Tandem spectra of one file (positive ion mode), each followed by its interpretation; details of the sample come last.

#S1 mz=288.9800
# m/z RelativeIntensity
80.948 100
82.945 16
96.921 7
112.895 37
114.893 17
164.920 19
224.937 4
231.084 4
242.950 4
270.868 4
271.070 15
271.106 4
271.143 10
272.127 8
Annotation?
Reads as inorganic or metal-containing ion. Estimated probability 0.80. tR 37 s.

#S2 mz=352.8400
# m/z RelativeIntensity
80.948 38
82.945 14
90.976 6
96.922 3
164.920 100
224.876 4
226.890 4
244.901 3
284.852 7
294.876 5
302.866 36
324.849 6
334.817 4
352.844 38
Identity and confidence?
Reads as inorganic or metal-containing ion. Estimated probability 0.80. tR 48 s.

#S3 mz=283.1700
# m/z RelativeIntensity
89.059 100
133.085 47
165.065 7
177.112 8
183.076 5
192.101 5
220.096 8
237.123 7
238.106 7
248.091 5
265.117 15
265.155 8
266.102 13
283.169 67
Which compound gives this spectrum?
Low-mass fragments fit 89.059 C4H9O2+. Often a marker: 89.059 (polyethylene glycol unit); isomers are possible. No confident formula. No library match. tR 153 s.

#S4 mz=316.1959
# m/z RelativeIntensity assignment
87.044 100 C4H7O2+
89.059 4 C4H9O2+
131.070 7 C6H11O3+
175.096 25
263.091 3
263.149 6 C12H23O6+
281.101 5
299.112 3
Best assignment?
Ion formula probably C12H30NO8+. Estimated probability 0.66. tR 155 s.

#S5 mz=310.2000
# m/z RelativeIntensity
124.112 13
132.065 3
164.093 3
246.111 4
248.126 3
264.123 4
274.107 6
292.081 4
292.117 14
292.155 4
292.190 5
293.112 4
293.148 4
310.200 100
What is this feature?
Ion formula probably C17H28NO4+. tR 174 s.

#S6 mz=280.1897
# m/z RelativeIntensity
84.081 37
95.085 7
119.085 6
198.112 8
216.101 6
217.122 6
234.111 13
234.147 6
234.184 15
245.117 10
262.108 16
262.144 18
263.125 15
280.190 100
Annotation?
Mass differences fit CH2O2 to 234.184. Low-mass fragments fit 119.085 C9H11+, 95.085 C7H11+, 84.081 C5H10N+. Often a marker: 84.081 (lysine or pipecolate immonium); isomers are possible. No confident formula. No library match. tR 305 s.

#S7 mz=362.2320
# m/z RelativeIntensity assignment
95.085 3 C7H11+
107.085 3 C8H11+
140.143 10 C9H18N+
177.090 5 C11H13O2+
230.153 8 C15H20NO+
244.169 18 C16H22NO+
263.126 3 C15H19O4+
267.121 3
281.137 4
309.132 6
327.143 5
344.151 3
344.222 3 C21H30NO3+
362.231 100 precursor
Annotation?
Ion formula probably C21H32NO4+. Estimated probability 0.72. tR 318 s.

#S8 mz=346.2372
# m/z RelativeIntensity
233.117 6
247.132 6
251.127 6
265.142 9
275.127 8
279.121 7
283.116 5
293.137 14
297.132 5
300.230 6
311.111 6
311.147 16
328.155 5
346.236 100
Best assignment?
No confident formula. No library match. tR 323 s.

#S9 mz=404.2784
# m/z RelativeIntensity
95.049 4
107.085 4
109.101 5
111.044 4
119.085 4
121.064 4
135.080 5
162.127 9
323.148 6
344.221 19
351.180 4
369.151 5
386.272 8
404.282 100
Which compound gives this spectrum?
Low-mass fragments fit 162.127 C11H16N+, 119.085 C9H11+, 111.044 C6H7O2+, 109.101 C8H13+, 107.085 C8H11+, 95.049 C6H7O+. No confident formula. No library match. tR 353 s.

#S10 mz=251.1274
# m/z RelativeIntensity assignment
81.070 32 C6H9+
107.085 34 C8H11+
145.101 36
149.096 26 C10H13O+
159.116 41 C12H15+
173.096 35 C12H13O+
177.127 96 C12H17O+
191.106 36 C12H15O2+
205.122 66 C13H17O2+
205.158 28
215.143 28
233.117 52 C14H17O3+
233.153 85
251.127 100 precursor
What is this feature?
C14H19O4+; most likely C14H18O4 as [M+H]+. No structure assigned. Estimated probability 0.89. tR 414 s.

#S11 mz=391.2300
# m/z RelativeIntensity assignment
95.085 7 C7H11+
107.085 7 C8H11+
109.065 9 C7H9O+
119.085 8 C9H11+
133.101 8
145.101 7
149.023 19 C8H5O3+
177.088 100 C7H9N6+
207.098 60 C8H11N6O+
283.149 17
327.157 6
355.191 8
373.159 12
373.201 11
What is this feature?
[M+H]+ of C15H30N6O6; probably Hexa(methoxymethyl)melamine, COCN(COC)c1nc(N(COC)COC)nc(N(COC)COC)n1 or a near isomer. Class: Organonitrogen compounds. Estimated probability 0.81. tR 420 s.
Structure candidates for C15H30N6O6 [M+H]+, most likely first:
- Hexa(methoxymethyl)melamine, COCN(COC)c1nc(N(COC)COC)nc(N(COC)COC)n1 (0.41)
- not listed (0.59)

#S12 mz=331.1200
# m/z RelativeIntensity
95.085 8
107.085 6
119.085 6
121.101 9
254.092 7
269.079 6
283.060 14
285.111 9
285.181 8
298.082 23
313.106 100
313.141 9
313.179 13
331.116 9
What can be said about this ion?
Low-mass fragments fit 119.085 C9H11+, 107.085 C8H11+, 95.085 C7H11+. No confident formula. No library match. tR 434 s.

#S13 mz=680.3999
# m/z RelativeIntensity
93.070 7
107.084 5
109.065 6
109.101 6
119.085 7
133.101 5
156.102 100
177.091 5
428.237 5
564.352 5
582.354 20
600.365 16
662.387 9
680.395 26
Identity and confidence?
Candidate ion formulas, none certain: C36H58NO11+ 0.80. If C36H58NO11+: main product ions: 662.387 C36H56NO10+, 564.352 C31H50NO8+, 177.091 C11H13O2+, 156.102 C8H14NO2+, 119.085 C9H11+, 109.101 C8H13+, 109.065 C7H9O+, 107.084 C8H11+, 93.070 C7H9+. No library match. tR 450 s.

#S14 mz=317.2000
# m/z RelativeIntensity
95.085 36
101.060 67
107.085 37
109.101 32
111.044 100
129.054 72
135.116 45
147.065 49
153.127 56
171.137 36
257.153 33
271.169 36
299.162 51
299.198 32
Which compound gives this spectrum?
Low-mass fragments fit 153.127 C10H17O+, 135.116 C10H15+, 111.044 C6H7O2+, 109.101 C8H13+, 107.085 C8H11+, 101.060 C5H9O2+, 95.085 C7H11+. No confident formula. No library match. tR 509 s.

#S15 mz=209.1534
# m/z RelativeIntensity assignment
84.960 21
85.963 3
99.044 5 C5H7O2+
102.970 4
107.085 3 C8H11+
125.096 3 C8H13O+
133.101 3
135.080 4 C9H11O+
143.997 6
145.000 4
149.096 3 C10H13O+
153.091 19 C9H13O2+
191.143 3 C13H19O+
209.153 100 precursor
What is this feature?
Ion formula C13H21O2+; adduct and structure open. A better scan would help confirm this. Estimated probability 0.98. tR 510 s.

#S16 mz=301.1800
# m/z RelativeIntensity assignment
81.070 14 C6H9+
91.054 21 C7H7+
95.049 13 C6H7O+
95.085 19 C7H11+
107.085 16 C8H11+
119.085 15 C9H11+
121.101 13
133.101 14
145.101 16
157.101 14 C12H13+
255.174 14 C18H23O+
283.132 20
283.169 46 C19H23O2+
301.178 100 precursor
Best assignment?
Ion formula probably C19H25O3+. A better scan would help confirm this. Estimated probability 0.88. tR 525 s.

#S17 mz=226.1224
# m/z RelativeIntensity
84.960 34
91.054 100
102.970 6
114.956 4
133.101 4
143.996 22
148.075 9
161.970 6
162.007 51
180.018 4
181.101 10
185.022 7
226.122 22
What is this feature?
Ion formula probably C15H16NO+. tR 538 s.

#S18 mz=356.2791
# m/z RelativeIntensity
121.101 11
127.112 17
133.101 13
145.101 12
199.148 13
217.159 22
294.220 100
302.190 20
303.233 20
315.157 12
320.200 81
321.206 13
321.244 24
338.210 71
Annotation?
Ion formula C20H38NO4+; adduct and structure open. A better scan would help confirm this. tR 541 s.

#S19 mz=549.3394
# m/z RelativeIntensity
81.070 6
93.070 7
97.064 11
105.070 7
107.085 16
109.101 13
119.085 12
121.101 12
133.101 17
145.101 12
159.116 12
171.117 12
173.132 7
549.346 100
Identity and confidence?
Low-mass fragments fit 173.132 C13H17+, 159.116 C12H15+, 119.085 C9H11+, 109.101 C8H13+, 107.085 C8H11+, 105.070 C8H9+, 93.070 C7H9+, 81.070 C6H9+. Candidate ion formulas, none certain: C31H49O8+ 0.22. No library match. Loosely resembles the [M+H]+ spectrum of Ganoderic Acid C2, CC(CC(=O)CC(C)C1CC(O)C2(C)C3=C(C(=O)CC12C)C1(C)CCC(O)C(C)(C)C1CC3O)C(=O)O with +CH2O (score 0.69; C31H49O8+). tR 549 s.

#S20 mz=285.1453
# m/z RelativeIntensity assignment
81.070 15 C6H9+
95.085 22 C7H11+
107.085 15 C8H11+
109.101 14 C8H13+
119.085 15 C9H11+
157.101 15 C12H13+
183.117 14 C14H15+
221.190 18
225.127 15 C16H17O+
240.232 21
249.185 19
267.136 16
267.196 30
285.146 100 precursor
Annotation?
Ion formula C16H22NaO3+; adduct and structure open. Another ion of the same compound would help confirm this. Estimated probability 0.98. tR 555 s.

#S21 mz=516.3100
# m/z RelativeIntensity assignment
81.070 5 C6H9+
86.096 10 C5H12N+
93.070 6 C7H9+
95.085 6 C7H11+
107.085 8 C8H11+
109.065 7 C7H9O+
109.101 7 C8H13+
119.085 6 C9H11+
121.101 7
124.112 38 C8H14N+
149.095 5 C10H13O+
154.122 9 C9H16NO+
171.149 7
184.073 100 C5H15NO4P+
What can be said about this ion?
A weak lead: LPC 18:4, C26H46NO7P, [M+H]+. A better scan would help confirm this. Estimated probability 0.67. tR 566 s.

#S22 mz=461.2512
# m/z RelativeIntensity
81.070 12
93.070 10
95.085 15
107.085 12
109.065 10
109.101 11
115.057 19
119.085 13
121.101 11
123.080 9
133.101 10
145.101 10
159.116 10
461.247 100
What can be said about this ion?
Low-mass fragments fit 159.116 C12H15+, 123.080 C8H11O+, 119.085 C9H11+, 109.101 C8H13+, 109.065 C7H9O+, 107.085 C8H11+, 95.085 C7H11+, 93.070 C7H9+, 81.070 C6H9+. No confident formula. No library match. tR 572 s.

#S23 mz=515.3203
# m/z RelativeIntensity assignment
81.070 35 C6H9+
93.070 34 C7H9+
95.049 35 C6H7O+
95.085 33 C7H11+
107.085 45 C8H11+
109.064 33 C7H9O+
109.101 100 C8H13+
121.101 26
133.101 32
135.117 27 C10H15+
145.101 26
159.117 30 C12H15+
161.097 24
419.203 57
Which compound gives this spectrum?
Ion formula probably C27H47O9+. Another ion of the same compound would help confirm this. Estimated probability 0.80. tR 579 s.

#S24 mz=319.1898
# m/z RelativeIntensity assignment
81.070 38 C6H9+
95.085 44 C7H11+
105.070 37 C8H9+
107.085 42 C8H11+
109.101 38 C8H13+
119.085 35 C9H11+
121.101 42
133.101 32
159.116 43 C12H15+
257.135 56
286.174 52
301.179 51 C19H25O3+
301.216 63
319.188 100 precursor
Best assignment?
Ion formula C19H27O4+; adduct and structure open. Estimated probability 0.93. tR 587 s.

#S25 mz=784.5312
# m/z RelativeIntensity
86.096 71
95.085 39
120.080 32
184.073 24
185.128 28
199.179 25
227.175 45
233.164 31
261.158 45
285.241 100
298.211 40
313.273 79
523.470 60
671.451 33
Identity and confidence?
Low-mass fragments fit 120.080 C8H10N+, 95.085 C7H11+, 86.096 C5H12N+. Often a marker: 120.080 (phenylalanine immonium); isomers are possible. No confident formula. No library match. tR 611 s.

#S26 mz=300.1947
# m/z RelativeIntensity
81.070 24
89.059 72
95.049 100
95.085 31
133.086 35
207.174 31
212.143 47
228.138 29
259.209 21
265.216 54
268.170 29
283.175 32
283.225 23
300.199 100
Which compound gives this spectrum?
Mass differences fit CH4O to 268.170. Low-mass fragments fit 95.085 C7H11+, 95.049 C6H7O+, 89.059 C4H9O2+, 81.070 C6H9+. Often a marker: 89.059 (polyethylene glycol unit); isomers are possible. No confident formula. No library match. tR 629 s.

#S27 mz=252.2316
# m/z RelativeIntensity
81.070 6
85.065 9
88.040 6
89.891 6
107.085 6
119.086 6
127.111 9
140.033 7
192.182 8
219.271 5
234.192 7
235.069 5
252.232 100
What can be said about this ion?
Ion formula probably C16H30NO+. tR 631 s.

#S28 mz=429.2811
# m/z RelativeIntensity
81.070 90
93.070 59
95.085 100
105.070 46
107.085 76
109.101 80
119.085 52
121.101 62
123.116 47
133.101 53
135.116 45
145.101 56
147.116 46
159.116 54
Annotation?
Low-mass fragments fit 159.116 C12H15+, 147.116 C11H15+, 135.116 C10H15+, 123.116 C9H15+, 119.085 C9H11+, 109.101 C8H13+, 107.085 C8H11+, 105.070 C8H9+, 95.085 C7H11+, 93.070 C7H9+, 81.070 C6H9+. No confident formula. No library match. tR 636 s.

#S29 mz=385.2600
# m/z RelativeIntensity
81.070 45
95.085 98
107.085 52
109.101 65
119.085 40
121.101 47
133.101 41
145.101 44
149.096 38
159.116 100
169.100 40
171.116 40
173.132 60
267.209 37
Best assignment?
Low-mass fragments fit 173.132 C13H17+, 171.116 C13H15+, 169.100 C13H13+, 159.116 C12H15+, 149.096 C10H13O+, 119.085 C9H11+, 109.101 C8H13+, 107.085 C8H11+, 95.085 C7H11+, 81.070 C6H9+. No confident formula. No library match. tR 637 s.
